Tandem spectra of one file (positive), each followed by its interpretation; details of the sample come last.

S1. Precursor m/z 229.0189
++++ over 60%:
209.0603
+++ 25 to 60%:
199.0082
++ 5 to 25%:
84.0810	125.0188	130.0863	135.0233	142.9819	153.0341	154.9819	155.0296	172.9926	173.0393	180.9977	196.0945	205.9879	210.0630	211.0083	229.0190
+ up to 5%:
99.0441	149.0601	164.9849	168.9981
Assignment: Mass differences fit H2O to 211.0083, CH2O to 199.0082. No formula scored well. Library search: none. Observed at 0.5 min.

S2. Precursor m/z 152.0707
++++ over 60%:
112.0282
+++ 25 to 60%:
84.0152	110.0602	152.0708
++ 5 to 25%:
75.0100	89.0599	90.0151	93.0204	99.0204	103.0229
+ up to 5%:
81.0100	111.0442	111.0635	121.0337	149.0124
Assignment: Ion formula C8H10NO2+; adduct and structure open. Much of the strong signal is not assigned to this ion. Observed at 0.9 min.

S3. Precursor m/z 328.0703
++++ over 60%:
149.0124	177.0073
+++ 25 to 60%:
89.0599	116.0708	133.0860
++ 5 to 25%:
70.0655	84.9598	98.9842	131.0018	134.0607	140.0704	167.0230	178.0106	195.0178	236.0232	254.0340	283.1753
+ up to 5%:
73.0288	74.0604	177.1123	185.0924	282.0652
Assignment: Fragments with one fitting formula: 116.0708 C5H10NO2+, 89.0599 C4H9O2+, 70.0655 C4H8N+. Possible markers: 89.0599 (polyethylene glycol unit). No formula scored well. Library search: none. Observed at 0.8 min.

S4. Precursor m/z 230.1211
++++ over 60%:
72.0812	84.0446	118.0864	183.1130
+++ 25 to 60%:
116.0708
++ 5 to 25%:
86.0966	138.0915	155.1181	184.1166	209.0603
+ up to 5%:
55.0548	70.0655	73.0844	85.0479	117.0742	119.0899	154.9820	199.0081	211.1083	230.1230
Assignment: Ion C10H17N2O4+, likely [M+H]+ of C10H16N2O4; structure open. Class: Carboxylic acids and derivatives. What was isolated is the M+1 isotope of that ion. Confidence 0.89. Observed at 1.1 min.

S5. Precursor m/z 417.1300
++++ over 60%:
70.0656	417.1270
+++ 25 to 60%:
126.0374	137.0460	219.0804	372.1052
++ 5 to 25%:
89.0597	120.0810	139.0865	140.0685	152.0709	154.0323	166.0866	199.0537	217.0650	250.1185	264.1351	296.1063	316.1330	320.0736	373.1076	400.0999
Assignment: Ion C16H25N4O5S2+, likely [M+H]+ of C16H24N4O5S2; structure open. Confidence 0.76. Observed at 0.6 min.
Structure candidates for C16H24N4O5S2 [M+H]+, most likely first: NC1CSSCC(C(=O)O)NC(=O)C2CCCN2C(=O)C2CCCN2C1=O (in silico), p=0.12; none of these, p=0.88
Fragment ions: 417.1270 C16H25N4O5S2+ (precursor); 400.0999 C16H22N3O5S2+ (NH3 lost); 372.1052 C15H22N3O4S2+ (CH3NO lost); 320.0736 C11H18N3O4S2+ (C5H7NO lost); 316.1330 C13H22N3O4S+; 296.1063 C13H18N3O3S+; 264.1351 C13H18N3O3+; 250.1185 C12H16N3O3+; 166.0866 C9H12NO2+; 154.0323 C7H8NOS+; 152.0709 C8H10NO2+; 140.0685 C5H8N4O+•; 139.0865 C7H11N2O+; 126.0374 C6H8NS+; 120.0810 C8H10N+; 89.0597 C4H9O2+; 70.0656 C4H8N+

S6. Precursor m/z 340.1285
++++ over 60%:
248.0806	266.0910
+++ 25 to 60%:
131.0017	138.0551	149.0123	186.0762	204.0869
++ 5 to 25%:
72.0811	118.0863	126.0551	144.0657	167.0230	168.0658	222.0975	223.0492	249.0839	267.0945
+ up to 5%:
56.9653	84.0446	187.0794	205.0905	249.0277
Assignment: Tentative composition C18H18N3O4+. Confidence 0.55. Observed at 0.4 min.
Fragment ions: 266.0910 C15H12N3O2+ (C3H6O2 lost); 248.0806 C15H10N3O+ (C3H8O3 lost); 223.0492 C13H7N2O2+; 186.0762 C8H12NO4+; 168.0658 C8H10NO3+; 144.0657 C6H10NO3+; 138.0551 C7H8NO2+; 126.0551 C6H8NO2+; 72.0811 C4H10N+

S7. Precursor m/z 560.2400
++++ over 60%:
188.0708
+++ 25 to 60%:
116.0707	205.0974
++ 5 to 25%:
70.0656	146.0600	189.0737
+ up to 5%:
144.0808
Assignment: Fragments with one fitting formula: 116.0707 C5H10NO2+, 70.0656 C4H8N+. No formula scored well. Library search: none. Observed at 1.0 min.

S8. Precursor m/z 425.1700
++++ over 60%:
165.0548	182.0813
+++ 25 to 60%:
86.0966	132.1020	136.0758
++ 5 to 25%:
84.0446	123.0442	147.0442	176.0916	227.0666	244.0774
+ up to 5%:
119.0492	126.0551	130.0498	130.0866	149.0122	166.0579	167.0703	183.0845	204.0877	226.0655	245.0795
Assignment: Tentatively O=C(CCCCCN1C(=O)c2ccccc2C1=O)NC(Cc1ccc(O)cc1)C(=O)O (C23H24N2O6, [M+H]+). Confidence 0.50. Observed at 0.4 min.
Structure candidates for C23H24N2O6 [M+H]+, most likely first: O=C(CCCCCN1C(=O)c2ccccc2C1=O)NC(Cc1ccc(O)cc1)C(=O)O, p=0.50; none of these, p=0.50
Fragment ions: 244.0774 C17H10NO+; 227.0666 C9H11N2O5+; 182.0813 C9H12NO3+; 176.0916 C7H14NO4+; 165.0548 C9H9O3+; 147.0442 C9H7O2+; 136.0758 C8H10NO+; 132.1020 C6H14NO2+; 123.0442 C7H7O2+; 119.0492 C8H7O+; 86.0966 C5H12N+; 84.0446 C4H6NO+

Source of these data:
Organism or sample type: Homo sapiens
Mass spectrometer: Q Exactive
This injection: extract: ethanol-water (9:1); material: feces; time: day 1; method: C18 reverse phase, positive ESI, Q Exactive
